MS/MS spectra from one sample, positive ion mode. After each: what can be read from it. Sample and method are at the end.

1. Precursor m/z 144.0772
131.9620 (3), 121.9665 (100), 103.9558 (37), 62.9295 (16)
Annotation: Likely inorganic or metal-containing ion. Eluted at 645 s.

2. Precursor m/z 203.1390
187.0867 (13), 169.0864 (71), 159.0919 (8), 141.0916 (13, C8H13O2+), 127.0754 (6, C7H11O2+), 123.0804 (25, C8H11O+), 111.0447 (5, C6H7O2+), 109.0651 (100, C7H9O+), 86.0967 (42, C5H12N+), 81.0702 (11, C6H9+)
Annotation: Tentative composition C9H19N2O3+. Eluted at 51 s.

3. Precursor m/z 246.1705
230.0816 (30), 211.1336 (22, C12H19O3+), 202.0868 (100), 193.1230 (17, C12H17O2+), 169.0863 (83, C9H13O3+), 151.1125 (19, C10H15O+), 147.1173 (30, C11H15+), 123.0807 (21, C8H11O+), 109.0651 (78, C7H9O+), 101.0599 (31, C5H9O2+)
Annotation: C12H24NO4+; most likely C12H20O4 as [M+NH4]+. No structure assigned. Eluted at 169 s.

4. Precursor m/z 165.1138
165.1139 (51, C8H13N4+ precursor), 149.0820 (12, C7H9N4+), 148.0873 (33, C8H10N3+), 125.0826 (55, C5H9N4+), 124.0875 (95, C6H10N3+), 124.0511 (27), 122.0716 (22, C6H8N3+), 107.0608 (17, C6H7N2+), 83.0607 (18, C4H7N2+), 83.0243 (100)
Annotation: The ion is C8H13N4+. Eluted at 532 s.

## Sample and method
Source: Homo sapiens
Acquired on: Q Exactive
Sample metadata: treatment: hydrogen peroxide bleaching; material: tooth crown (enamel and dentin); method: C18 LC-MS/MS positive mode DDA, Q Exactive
Project: phase 3 300 human teeth samples
Accession: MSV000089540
